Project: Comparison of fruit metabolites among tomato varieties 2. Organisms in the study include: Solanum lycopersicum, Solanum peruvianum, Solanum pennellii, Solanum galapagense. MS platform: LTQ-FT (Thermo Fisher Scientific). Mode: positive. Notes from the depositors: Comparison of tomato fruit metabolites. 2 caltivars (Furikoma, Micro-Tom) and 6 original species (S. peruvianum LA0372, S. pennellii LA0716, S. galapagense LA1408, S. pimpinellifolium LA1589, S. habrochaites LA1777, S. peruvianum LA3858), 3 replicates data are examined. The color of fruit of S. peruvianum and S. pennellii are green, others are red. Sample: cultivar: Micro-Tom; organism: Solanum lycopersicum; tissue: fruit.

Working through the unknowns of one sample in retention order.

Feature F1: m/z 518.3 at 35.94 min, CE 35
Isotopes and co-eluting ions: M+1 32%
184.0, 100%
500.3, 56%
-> Best ion formula, uncertain: C26H49NO7P+. This scan alone may not settle the call.

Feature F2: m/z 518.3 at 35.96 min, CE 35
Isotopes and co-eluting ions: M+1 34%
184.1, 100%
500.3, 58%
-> A weak lead: LPC 18:3, C26H48NO7P, [M+H]+. Confidence 0.65.

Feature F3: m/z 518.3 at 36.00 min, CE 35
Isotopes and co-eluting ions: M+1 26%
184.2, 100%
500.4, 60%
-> The ion is C26H49NO7P+. This scan alone may not settle the call.

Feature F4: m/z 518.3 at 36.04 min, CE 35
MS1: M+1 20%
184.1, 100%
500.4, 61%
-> The ion is C26H49NO7P+. This scan alone may not settle the call.

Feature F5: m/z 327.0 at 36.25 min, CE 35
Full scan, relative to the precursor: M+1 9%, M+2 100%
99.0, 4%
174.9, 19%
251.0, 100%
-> Reads as inorganic or metal-containing ion. Confidence 0.65.

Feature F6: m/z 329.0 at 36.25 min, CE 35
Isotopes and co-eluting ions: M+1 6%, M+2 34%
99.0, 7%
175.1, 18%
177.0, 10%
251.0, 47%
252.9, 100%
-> Reads as inorganic or metal-containing ion. This scan alone may not settle the call. Confidence 0.78.

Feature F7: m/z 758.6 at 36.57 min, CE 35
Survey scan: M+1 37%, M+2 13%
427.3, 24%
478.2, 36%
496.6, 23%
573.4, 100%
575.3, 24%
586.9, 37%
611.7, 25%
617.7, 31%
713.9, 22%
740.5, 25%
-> Best ion formula, uncertain: C42H81NO8P+. This scan alone may not settle the call.

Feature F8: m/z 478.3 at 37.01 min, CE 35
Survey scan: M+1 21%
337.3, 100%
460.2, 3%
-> Best ion formula, uncertain: C23H45NO7P+. This scan alone may not settle the call. Confidence 0.70.

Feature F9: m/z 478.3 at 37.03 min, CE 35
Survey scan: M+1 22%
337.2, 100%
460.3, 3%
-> Best ion formula, uncertain: C23H45NO7P+. This scan alone may not settle the call. Confidence 0.70.

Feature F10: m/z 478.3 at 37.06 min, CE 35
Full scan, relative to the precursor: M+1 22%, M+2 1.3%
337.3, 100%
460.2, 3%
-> Best ion formula, uncertain: C23H45NO7P+. This scan alone may not settle the call.

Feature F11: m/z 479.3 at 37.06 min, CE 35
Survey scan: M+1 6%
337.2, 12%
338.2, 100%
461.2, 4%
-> Best ion formula, uncertain: C23H45NO7P+. What was isolated is the M+1 isotope of that ion. Confidence 0.68.

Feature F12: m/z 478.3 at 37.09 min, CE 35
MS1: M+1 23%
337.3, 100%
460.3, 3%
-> A weak lead: LPE 18:2, C23H44NO7P, [M+H]+. This scan alone may not settle the call. Confidence 0.67.

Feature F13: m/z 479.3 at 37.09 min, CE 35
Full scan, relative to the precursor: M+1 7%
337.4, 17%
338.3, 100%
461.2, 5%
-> Best ion formula, uncertain: C23H45NO7P+. What was isolated is the M+1 isotope of that ion.

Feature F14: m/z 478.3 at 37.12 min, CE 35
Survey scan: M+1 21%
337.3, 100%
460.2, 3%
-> Best ion formula, uncertain: C23H45NO7P+. This scan alone may not settle the call. Confidence 0.70.

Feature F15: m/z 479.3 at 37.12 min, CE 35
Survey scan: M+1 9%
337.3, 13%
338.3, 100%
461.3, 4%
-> Best ion formula, uncertain: C23H45NO7P+. What was isolated is the M+1 isotope of that ion.

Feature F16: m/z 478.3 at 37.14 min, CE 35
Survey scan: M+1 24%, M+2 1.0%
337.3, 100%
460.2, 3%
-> A weak lead: LPE 18:2, C23H44NO7P, [M+H]+. This scan alone may not settle the call. Confidence 0.67.

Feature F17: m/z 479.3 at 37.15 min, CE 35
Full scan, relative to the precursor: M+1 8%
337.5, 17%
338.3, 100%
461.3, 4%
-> A weak lead: LPE 18:2, C23H44NO7P, [M+H]+. What was isolated is the M+1 isotope of that ion. Confidence 0.66.

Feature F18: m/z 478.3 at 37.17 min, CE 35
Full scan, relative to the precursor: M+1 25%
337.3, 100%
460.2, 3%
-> Best ion formula, uncertain: C23H45NO7P+. This scan alone may not settle the call.

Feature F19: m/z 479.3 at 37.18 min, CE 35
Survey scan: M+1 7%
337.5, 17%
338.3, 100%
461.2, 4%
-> A weak lead: LPE 18:2, C23H44NO7P, [M+H]+. What was isolated is the M+1 isotope of that ion. Confidence 0.62.

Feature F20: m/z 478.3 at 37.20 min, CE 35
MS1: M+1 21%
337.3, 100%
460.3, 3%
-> Best ion formula, uncertain: C23H45NO7P+. This scan alone may not settle the call.

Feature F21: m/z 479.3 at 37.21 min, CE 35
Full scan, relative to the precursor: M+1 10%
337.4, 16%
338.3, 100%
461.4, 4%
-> Best ion formula, uncertain: C23H45NO7P+. What was isolated is the M+1 isotope of that ion.

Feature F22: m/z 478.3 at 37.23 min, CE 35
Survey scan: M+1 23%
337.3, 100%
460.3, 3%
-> Best ion formula, uncertain: C23H45NO7P+. This scan alone may not settle the call.

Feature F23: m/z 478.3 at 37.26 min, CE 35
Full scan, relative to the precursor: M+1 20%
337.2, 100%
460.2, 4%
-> Best ion formula, uncertain: C23H45NO7P+. This scan alone may not settle the call. Confidence 0.70.

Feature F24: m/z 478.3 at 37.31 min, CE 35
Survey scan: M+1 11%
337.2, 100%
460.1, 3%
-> Best ion formula, uncertain: C23H45NO7P+. This scan alone may not settle the call. Confidence 0.70.

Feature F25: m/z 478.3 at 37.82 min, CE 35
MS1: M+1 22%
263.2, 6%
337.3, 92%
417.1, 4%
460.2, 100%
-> Best ion formula, uncertain: C23H45NO7P+. This scan alone may not settle the call.

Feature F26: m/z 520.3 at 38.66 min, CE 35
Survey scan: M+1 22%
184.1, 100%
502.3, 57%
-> Best ion formula, uncertain: C26H51NO7P+. This scan alone may not settle the call.

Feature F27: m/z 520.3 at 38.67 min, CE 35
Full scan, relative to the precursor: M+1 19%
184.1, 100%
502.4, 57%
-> Best ion formula, uncertain: C26H51NO7P+. This scan alone may not settle the call.

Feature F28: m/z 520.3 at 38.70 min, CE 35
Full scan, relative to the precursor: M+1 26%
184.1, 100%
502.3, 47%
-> Best ion formula, uncertain: C26H51NO7P+. Class: Glycerophospholipids. This scan alone may not settle the call. Confidence 0.80.

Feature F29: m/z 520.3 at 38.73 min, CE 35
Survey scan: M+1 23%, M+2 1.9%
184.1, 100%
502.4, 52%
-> Best ion formula, uncertain: C26H51NO7P+. This scan alone may not settle the call.

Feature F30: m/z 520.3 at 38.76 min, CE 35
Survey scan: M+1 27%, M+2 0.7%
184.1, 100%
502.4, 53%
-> A weak lead: LPC 18:2, C26H50NO7P, [M+H]+. This scan alone may not settle the call. Confidence 0.65.
